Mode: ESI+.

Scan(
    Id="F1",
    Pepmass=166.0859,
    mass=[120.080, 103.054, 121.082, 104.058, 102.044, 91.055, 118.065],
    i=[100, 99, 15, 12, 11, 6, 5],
    assignment=["C8H10N+ loss of CH2O2", "C8H7+ loss of CH5NO2", "", "", "", "C7H7+ loss of C2H5NO2", "C8H8N+ loss of CH4O2"]
)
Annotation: Tentatively Phenylalanine, NC(Cc1ccccc1)C(=O)O (C9H11NO2, [M+H]+). Confidence 0.66. Retention 47 s.
Structure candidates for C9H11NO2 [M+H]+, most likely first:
- Phenylalanine, NC(Cc1ccccc1)C(=O)O, p=0.66
- none of these, p=0.34

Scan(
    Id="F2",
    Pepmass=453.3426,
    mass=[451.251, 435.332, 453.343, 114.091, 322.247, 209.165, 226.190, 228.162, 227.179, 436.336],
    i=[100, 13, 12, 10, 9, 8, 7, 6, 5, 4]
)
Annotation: Best ion formula, uncertain: C24H45N4O4+. Much of the strong signal is not assigned to this ion. Retention 229 s.

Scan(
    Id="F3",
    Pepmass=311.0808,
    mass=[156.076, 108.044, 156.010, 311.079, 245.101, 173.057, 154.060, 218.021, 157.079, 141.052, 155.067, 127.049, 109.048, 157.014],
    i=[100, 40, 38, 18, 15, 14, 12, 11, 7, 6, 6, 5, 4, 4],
    assignment=["C6H10N3O2+ from *Nc1cc(OC)nc(OC)n1", "C6H6NO+", "C6H6NO2S+ from *S(=O)(=O)c1ccc(N)cc1", "C12H15N4O4S+ (precursor)", "C12H13N4O2+ loss of H2O2S", "C6H9N2O4+ loss of C6H6N2S", "C6H8N3O2+ from *Nc1cc(OC)nc(OC)n1", "", "", "", "", "C5H7N2O2+ loss of C7H8N2O2S", "", ""]
)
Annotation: Likely Sulfadimethoxine, COc1cc(NS(=O)(=O)c2ccc(N)cc2)nc(OC)n1 (C12H14N4O4S, [M+H]+). Class: Benzene and substituted derivatives. Confidence 0.78. Retention 280 s.
Structure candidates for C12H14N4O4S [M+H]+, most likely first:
- Sulfadimethoxine, COc1cc(NS(=O)(=O)c2ccc(N)cc2)nc(OC)n1, p=0.78
- sulphamoprine, COc1cc(OC)nc(NS(=O)(=O)c2ccc(N)cc2)n1, p=0.09
- Sulfadoxine, COc1ncnc(NS(=O)(=O)c2ccc(N)cc2)c1OC, p=0.05
- none of these, p=0.08

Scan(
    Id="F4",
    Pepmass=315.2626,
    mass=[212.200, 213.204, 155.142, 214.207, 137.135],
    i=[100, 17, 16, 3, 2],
    assignment=["C13H26NO+ loss of C4H9NO2", "", "C10H19O+ loss of C7H16N2O2", "", ""]
)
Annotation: Tentatively 2-[3-(decanoylamino)propyl-dimethylazaniumyl]acetate, CCCCCCCCCC(=O)NCCC[N+](C)(C)CC(=O)[O-] (C17H34N2O3, [M+H]+). Confidence 0.54. Retention 320 s.
Structure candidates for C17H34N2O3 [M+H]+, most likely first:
- 2-[3-(decanoylamino)propyl-dimethylazaniumyl]acetate, CCCCCCCCCC(=O)NCCC[N+](C)(C)CC(=O)[O-], p=0.54
- none of these, p=0.46

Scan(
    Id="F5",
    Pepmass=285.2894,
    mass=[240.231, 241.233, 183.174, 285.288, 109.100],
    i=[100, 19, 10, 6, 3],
    assignment=["C15H30NO+ loss of C2H7N", "", "C12H23O+ loss of C5H14N2", "C17H37N2O+ (precursor)", ""]
)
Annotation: Likely N-[3-(Dimethylamino)propyl]dodecanamide, CCCCCCCCCCCC(=O)NCCCN(C)C or a close isomer (C17H36N2O, [M+H]+). Class: Fatty Acyls. Confidence 0.90. Retention 373 s.
Structure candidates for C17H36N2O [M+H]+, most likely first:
- N-[3-(Dimethylamino)propyl]dodecanamide, CCCCCCCCCCCC(=O)NCCCN(C)C, p=0.90
- none of these, p=0.10

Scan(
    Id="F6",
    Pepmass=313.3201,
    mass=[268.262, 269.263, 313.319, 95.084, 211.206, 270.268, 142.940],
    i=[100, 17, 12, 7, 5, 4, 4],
    assignment=["C17H34NO+ loss of C2H7N", "", "C19H41N2O+ (precursor)", "C7H11+", "C14H27O+ loss of C5H14N2", "", ""]
)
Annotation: Likely N-[3-(dimethylamino)propyl]tetradecanamide, CCCCCCCCCCCCCC(=O)NCCCN(C)C or a close isomer (C19H40N2O, [M+H]+). Confidence 0.81. Retention 423 s.
Structure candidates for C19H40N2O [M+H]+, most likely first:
- N-[3-(dimethylamino)propyl]tetradecanamide, CCCCCCCCCCCCCC(=O)NCCCN(C)C, p=0.81
- none of these, p=0.19

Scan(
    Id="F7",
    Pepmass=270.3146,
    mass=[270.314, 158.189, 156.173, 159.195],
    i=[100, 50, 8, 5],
    assignment=["C18H40N+ (precursor)", "C10H24N+ loss of C8H16", "C10H22N+ loss of C8H18", ""]
)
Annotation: Likely Dimethyldioctylammonium, CCCCCCCC[N+](C)(C)CCCCCCCC (C18H40N, [M]+). Confidence 0.83. Retention 442 s.
Structure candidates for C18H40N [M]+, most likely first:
- Dimethyldioctylammonium, CCCCCCCC[N+](C)(C)CCCCCCCC, p=0.83
- none of these, p=0.17

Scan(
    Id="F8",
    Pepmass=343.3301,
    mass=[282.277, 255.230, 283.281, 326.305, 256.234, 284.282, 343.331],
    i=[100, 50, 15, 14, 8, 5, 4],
    assignment=["C18H36NO+ loss of C2H7NO", "C16H31O2+ loss of C4H12N2", "", "C20H40NO2+ loss of NH3", "", "", "C20H43N2O2+ (precursor)"]
)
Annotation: Likely formula C20H42N2O2 ([M+H]+, ion C20H43N2O2+). Confidence 0.98. Retention 453 s.
Structure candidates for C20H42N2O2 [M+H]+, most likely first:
- N-[2-(2-hydroxyethylamino)ethyl]hexadecanamide, CCCCCCCCCCCCCCCC(=O)NCCNCCO, p=0.30
- CCCCCCCCCCCCCCCC(=O)N(CCN)CCO (in silico), p=0.09
- none of these, p=0.61

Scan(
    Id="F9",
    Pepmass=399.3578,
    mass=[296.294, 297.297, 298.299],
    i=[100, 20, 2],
    assignment=["C19H38NO+ loss of C4H9NO2", "", ""]
)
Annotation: Likely pendecamaine, CCCCCCCCCCCCCCCC(=O)NCCC[N+](C)(C)CC(=O)[O-] or a close isomer (C23H46N2O3, [M+H]+). Class: Carboxylic acids and derivatives. Confidence 0.80. Retention 463 s.
Structure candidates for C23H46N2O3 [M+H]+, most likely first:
- pendecamaine, CCCCCCCCCCCCCCCC(=O)NCCC[N+](C)(C)CC(=O)[O-], p=0.80
- none of these, p=0.20

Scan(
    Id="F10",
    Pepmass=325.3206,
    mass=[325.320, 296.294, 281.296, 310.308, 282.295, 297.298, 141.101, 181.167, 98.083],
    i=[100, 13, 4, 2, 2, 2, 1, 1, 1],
    assignment=["C20H41N2O+ (precursor)", "C19H38NO+ loss of CH3N", "C18H37N2+ loss of C2H4O", "", "", "", "C7H13N2O+ loss of C13H28", "", ""]
)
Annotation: Likely formula C20H40N2O ([M+H]+, ion C20H41N2O+). Confidence 0.82. Retention 465 s.
Structure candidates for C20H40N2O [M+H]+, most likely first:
- 2-(2-pentadecyl-4,5-dihydroimidazol-1-yl)ethanol, CCCCCCCCCCCCCCCC1=NCCN1CCO, p=0.44
- none of these, p=0.56

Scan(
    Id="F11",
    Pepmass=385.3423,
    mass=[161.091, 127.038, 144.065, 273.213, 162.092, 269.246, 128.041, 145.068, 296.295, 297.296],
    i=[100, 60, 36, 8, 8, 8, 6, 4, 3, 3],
    assignment=["C6H13N2O3+", "C6H7O3+", "C6H10NO3+", "", "", "C17H33O2+ loss of C5H12N2O", "", "", "", ""]
)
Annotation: Best ion formula, uncertain: C22H45N2O3+. Another ion of the same compound would help confirm this. Confidence 0.58. Retention 465 s.

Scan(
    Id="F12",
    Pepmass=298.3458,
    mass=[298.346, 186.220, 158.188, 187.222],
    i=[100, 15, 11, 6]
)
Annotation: Ion formula C20H44N+; adduct and structure open. A better scan would help confirm this. Retention 485 s.

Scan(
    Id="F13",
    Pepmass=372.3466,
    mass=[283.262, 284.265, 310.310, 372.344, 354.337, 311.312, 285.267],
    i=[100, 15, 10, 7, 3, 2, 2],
    assignment=["C18H35O2+ loss of C4H11NO", "", "C20H40NO+ loss of C2H6O2", "C22H46NO3+ (precursor)", "", "", ""]
)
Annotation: Likely formula C22H45NO3 ([M+H]+, ion C22H46NO3+). Confidence 0.82. Retention 497 s.
Structure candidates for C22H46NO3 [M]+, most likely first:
- 2-hexadecanoyloxyethyl-(2-hydroxyethyl)-dimethylazanium, CCCCCCCCCCCCCCCC(=O)OCC[N+](C)(C)CCO, p=0.11
- none of these, p=0.89

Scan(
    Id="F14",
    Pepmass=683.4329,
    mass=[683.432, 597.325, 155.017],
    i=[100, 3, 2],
    assignment=["C37H63O11+ (precursor)", "C31H49O11+ loss of C6H14", "C3H7O7+"]
)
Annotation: Tentatively Dereplicator Identification - 26-deoxylaidlomycin, CCC(=O)OC(C(C)C(=O)O)C(C)C1OC2(CCC(C)(C3CCC(C)(C4OC(C5OC(C)(O)C(C)CC5C)CC4C)O3)O2)CC(O)C1C (C37H62O11, [M+H]+). A better scan would help confirm this. Confidence 0.60. Retention 498 s.
Structure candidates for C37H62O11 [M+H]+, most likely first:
- Dereplicator Identification - 26-deoxylaidlomycin, CCC(=O)OC(C(C)C(=O)O)C(C)C1OC2(CCC(C)(C3CCC(C)(C4OC(C5OC(C)(O)C(C)CC5C)CC4C)O3)O2)CC(O)C1C, p=0.60
- CCC(=O)OC(C(C)C(=O)O)C(C)C1OC2(CCC1C)CCC(C)(C1CCC(C)(C3OC(C4OC(O)(CO)C(C)CC4C)CC3C)O1)O2 (in silico), p=0.03
- none of these, p=0.37

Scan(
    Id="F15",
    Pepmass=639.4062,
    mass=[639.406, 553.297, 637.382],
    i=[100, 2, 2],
    assignment=["C33H60NaO10+ (precursor)", "C27H46NaO10+ loss of C6H14", ""]
)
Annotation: Tentatively Nonoxynol-9, CCCCCCCCCc1ccc(OCCOCCOCCOCCOCCOCCOCCOCCOCCO)cc1 (C33H60O10, [M+Na]+). A better scan would help confirm this. Confidence 0.61. Retention 499 s.
Structure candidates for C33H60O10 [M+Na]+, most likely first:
- Nonoxynol-9, CCCCCCCCCc1ccc(OCCOCCOCCOCCOCCOCCOCCOCCOCCO)cc1, p=0.61
- none of these, p=0.39

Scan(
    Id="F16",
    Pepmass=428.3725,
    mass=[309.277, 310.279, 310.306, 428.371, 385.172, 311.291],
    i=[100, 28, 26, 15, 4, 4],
    assignment=["C20H37O2+ loss of C5H13NO2", "", "", "C25H50NO4+ (precursor)", "", ""]
)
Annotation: Ion formula C25H50NO4+; adduct and structure open. A better scan would help confirm this. Confidence 0.94. Retention 500 s.

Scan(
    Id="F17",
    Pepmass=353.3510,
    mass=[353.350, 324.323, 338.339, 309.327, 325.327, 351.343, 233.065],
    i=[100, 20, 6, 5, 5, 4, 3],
    assignment=["C22H45N2O+ (precursor)", "C21H42NO+ loss of CH3N", "", "C20H41N2+ loss of C2H4O", "", "", ""]
)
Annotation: Likely formula C22H44N2O ([M+H]+, ion C22H45N2O+). Confidence 0.77. Retention 513 s.
Structure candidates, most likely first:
- 2-(2-heptadecyl-4,5-dihydroimidazol-1-yl)ethanol, CCCCCCCCCCCCCCCCCC1=NCCN1CCO as [M+H]+, p=0.43
- CCCCCCCCCCCCCCCC1=NCC[N+]1(CC)CCO as [M]+, p=0.04
- none of these, p=0.53

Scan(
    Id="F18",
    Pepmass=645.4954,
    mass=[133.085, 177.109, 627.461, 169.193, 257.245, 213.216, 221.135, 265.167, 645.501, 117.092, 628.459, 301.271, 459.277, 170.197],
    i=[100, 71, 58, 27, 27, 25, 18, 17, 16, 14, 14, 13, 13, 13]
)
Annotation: Low-mass fragments fit 169.193 C12H25+. Retention 514 s.

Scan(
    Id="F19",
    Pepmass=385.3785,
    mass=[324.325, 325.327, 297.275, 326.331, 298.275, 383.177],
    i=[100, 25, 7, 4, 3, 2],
    assignment=["C21H42NO+ loss of C2H7NO", "", "C19H37O2+ loss of C4H12N2", "", "", ""]
)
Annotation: Likely formula C23H48N2O2 ([M+H]+, ion C23H49N2O2+). Confidence 0.72. Retention 516 s.
Structure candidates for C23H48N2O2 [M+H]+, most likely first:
- N,N-dimethyl-3-(octadecanoylamino)propan-1-amine oxide, CCCCCCCCCCCCCCCCCC(=O)NCCC[N+](C)(C)[O-], p=0.49
- none of these, p=0.51

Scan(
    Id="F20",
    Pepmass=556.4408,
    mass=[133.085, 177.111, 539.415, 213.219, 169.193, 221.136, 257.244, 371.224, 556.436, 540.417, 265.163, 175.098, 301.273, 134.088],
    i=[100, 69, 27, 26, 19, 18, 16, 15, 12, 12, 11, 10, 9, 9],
    assignment=["C6H13O3+", "", "C28H59O9+ loss of NH3", "C14H29O+", "C12H25+", "C10H21O5+", "", "C16H35O9+ loss of C12H27N", "C28H62NO9+ (precursor)", "", "C12H25O6+", "", "C18H37O3+", ""]
)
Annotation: [M+NH4]+ of C28H58O9; a weak lead is Octaethylene glycol monododecyl ether, CCCCCCCCCCCCOCCOCCOCCOCCOCCOCCOCCOCCO or something close to it. Confidence 0.60. Retention 516 s.
Structure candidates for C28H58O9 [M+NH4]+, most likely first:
- Octaethylene glycol monododecyl ether, CCCCCCCCCCCCOCCOCCOCCOCCOCCOCCOCCOCCO, p=0.60
- none of these, p=0.40

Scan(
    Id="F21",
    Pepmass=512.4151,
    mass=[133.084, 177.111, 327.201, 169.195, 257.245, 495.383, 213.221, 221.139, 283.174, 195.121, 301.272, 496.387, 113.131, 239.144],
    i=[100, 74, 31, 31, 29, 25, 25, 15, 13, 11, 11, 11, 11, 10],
    assignment=["C6H13O3+", "", "C14H31O8+ loss of C12H27N", "C12H25+", "C16H33O2+", "C26H55O8+ loss of NH3", "C14H29O+", "C10H21O5+", "C12H27O7+", "C8H19O5+", "", "", "C8H17+", ""]
)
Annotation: [M+NH4]+ of C26H54O8; a weak lead is Dodecylheptaglycol, CCCCCCCCCCCCOCCOCCOCCOCCOCCOCCOCCO or something close to it. Class: Organooxygen compounds. Confidence 0.64. Retention 518 s.
Structure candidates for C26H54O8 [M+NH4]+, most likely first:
- Dodecylheptaglycol, CCCCCCCCCCCCOCCOCCOCCOCCOCCOCCOCCO, p=0.64
- none of these, p=0.36

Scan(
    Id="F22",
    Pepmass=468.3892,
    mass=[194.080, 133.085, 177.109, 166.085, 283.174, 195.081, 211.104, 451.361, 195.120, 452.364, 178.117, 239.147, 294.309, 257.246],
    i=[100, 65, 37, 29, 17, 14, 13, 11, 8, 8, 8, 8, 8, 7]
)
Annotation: Ion formula C24H54NO7+; adduct and structure open. Retention 520 s.

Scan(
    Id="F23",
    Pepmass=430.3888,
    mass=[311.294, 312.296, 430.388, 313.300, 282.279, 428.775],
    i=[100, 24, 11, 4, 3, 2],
    assignment=["C20H39O2+ loss of C5H13NO2", "", "C25H52NO4+ (precursor)", "", "", ""]
)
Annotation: [M]+ of C25H52NO4; a weak lead is bis(2-hydroxyethyl)-methyl-(2-octadecanoyloxyethyl)azanium, CCCCCCCCCCCCCCCCCC(=O)OCC[N+](C)(CCO)CCO or something close to it. Confidence 0.62. Retention 534 s.
Structure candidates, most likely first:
- bis(2-hydroxyethyl)-methyl-(2-octadecanoyloxyethyl)azanium, CCCCCCCCCCCCCCCCCC(=O)OCC[N+](C)(CCO)CCO as [M]+, p=0.62
- 2-(2-prop-2-enoxyethoxy)ethyl octadecanoate, C=CCOCCOCCOC(=O)CCCCCCCCCCCCCCCCC as [M+NH4]+, p=0.04
- 2-[2-[2-(methylamino)ethoxy]ethoxy]ethyl octadecanoate, CCCCCCCCCCCCCCCCCC(=O)OCCOCCOCCNC as [M+H]+, p=0.03
- none of these, p=0.31

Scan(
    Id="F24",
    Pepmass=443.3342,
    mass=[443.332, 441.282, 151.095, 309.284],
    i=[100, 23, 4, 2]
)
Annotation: Ion formula C23H48NaO6+; adduct and structure open. Another ion of the same compound would help confirm this. Retention 537 s.

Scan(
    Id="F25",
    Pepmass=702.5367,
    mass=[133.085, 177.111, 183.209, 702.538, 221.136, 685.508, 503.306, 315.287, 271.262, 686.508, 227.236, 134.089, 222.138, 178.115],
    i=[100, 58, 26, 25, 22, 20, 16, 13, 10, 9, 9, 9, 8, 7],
    assignment=["C6H13O3+", "", "C13H27+", "C35H76NO12+ (precursor)", "C10H21O5+", "C35H73O12+ loss of NH3", "C22H47O12+ loss of C13H29N", "C19H39O3+", "C17H35O2+", "C34H72NO12+ loss of CH4", "C15H31O+", "", "", ""]
)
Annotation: [M+NH4]+ of C35H72O12; a weak lead is CCCCCCCCCCCCCOCCOCCOCCOCCOCCOCCOCCOCCOCCOCCOCCO or something close to it. Confidence 0.51. Retention 540 s.
Structure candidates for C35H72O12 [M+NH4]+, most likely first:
- CCCCCCCCCCCCCOCCOCCOCCOCCOCCOCCOCCOCCOCCOCCOCCO, p=0.41
- CC(C)CCCCCCCCCCOCCOCCOCCOCCOCCOCCOCCOCCOCCOCCOCCO, p=0.07
- none of these, p=0.52

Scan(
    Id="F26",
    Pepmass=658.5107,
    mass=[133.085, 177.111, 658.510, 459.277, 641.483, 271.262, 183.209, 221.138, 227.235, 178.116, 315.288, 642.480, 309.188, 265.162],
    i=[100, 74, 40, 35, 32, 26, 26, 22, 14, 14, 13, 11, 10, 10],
    assignment=["C6H13O3+", "", "C33H72NO11+ (precursor)", "C20H43O11+ loss of C13H29N", "C33H69O11+ loss of NH3", "C17H35O2+", "C13H27+", "C10H21O5+", "C15H31O+", "", "C19H39O3+", "C32H68NO11+ loss of CH4", "", "C12H25O6+"]
)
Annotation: Likely formula C33H68O11 ([M+NH4]+, ion C33H72NO11+). Confidence 0.97. Retention 541 s.
Structure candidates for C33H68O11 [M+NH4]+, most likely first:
- C13-Alcohol-10-ethoxylate, CCCCCCCCCCCCCOCCOCCOCCOCCOCCOCCOCCOCCOCCOCCO, p=0.26
- CC(C)CCCCCCCCCCOCCOCCOCCOCCOCCOCCOCCOCCOCCOCCO, p=0.09
- none of these, p=0.65

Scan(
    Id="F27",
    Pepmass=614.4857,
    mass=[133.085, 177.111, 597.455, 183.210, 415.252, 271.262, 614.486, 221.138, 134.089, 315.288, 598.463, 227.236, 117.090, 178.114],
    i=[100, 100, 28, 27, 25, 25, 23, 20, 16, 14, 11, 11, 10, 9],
    assignment=["C6H13O3+", "", "C31H65O10+ loss of NH3", "C13H27+", "C18H39O10+ loss of C13H29N", "C17H35O2+", "C31H68NO10+ (precursor)", "C10H21O5+", "", "C19H39O3+", "", "C15H31O+", "C6H13O2+", ""]
)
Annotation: [M+NH4]+ of C31H64O10; a weak lead is CCCCCCCCCCCCCOCCOCCOCCOCCOCCOCCOCCOCCOCCO or something close to it. Class: Organooxygen compounds. Confidence 0.51. Retention 543 s.
Structure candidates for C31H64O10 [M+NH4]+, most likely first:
- CCCCCCCCCCCCCOCCOCCOCCOCCOCCOCCOCCOCCOCCO, p=0.37
- CC(C)CCCCCCCCCCOCCOCCOCCOCCOCCOCCOCCOCCOCCO, p=0.06
- CCCCCCCCCCC(C)COCCOCCOCCOCCOCCOCCOCCOCCOCCO, p=0.04
- none of these, p=0.53

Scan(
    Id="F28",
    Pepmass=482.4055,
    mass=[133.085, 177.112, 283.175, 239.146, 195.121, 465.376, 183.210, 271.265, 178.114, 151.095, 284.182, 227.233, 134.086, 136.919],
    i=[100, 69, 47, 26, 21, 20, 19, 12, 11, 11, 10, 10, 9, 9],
    assignment=["", "", "C12H27O7+ loss of C13H29N", "", "C8H19O5+", "C25H53O7+ loss of NH3", "C13H27+", "", "", "C6H15O4+", "", "", "", ""]
)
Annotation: Likely formula C25H52O7 ([M+NH4]+, ion C25H56NO7+). Confidence 0.86. Retention 548 s.
Structure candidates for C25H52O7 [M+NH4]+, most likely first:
- CCCCCCCCCCCCCOCCOCCOCCOCCOCCOCCO, p=0.24
- CCCCCCCCCCCC(C)OCCOCCOCCOCCOCCOCCO (in silico), p=0.08
- none of these, p=0.68

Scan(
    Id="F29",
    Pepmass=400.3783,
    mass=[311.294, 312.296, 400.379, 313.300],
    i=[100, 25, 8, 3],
    assignment=["C20H39O2+ loss of C4H11NO", "", "C24H50NO3+ (precursor)", ""]
)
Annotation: [M]+ of C24H50NO3; a weak lead is 2-hydroxyethyl-dimethyl-(2-octadecanoyloxyethyl)azanium, CCCCCCCCCCCCCCCCCC(=O)OCC[N+](C)(C)CCO or something close to it. Confidence 0.59. Retention 548 s.
Structure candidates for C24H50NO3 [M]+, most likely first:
- 2-hydroxyethyl-dimethyl-(2-octadecanoyloxyethyl)azanium, CCCCCCCCCCCCCCCCCC(=O)OCC[N+](C)(C)CCO, p=0.59
- none of these, p=0.41

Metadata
Species named by the depositors: Homo sapiens
MS platform: maXis
Health: asthma
Material: child mattress dust
Title: Mattress Dust
MassIVE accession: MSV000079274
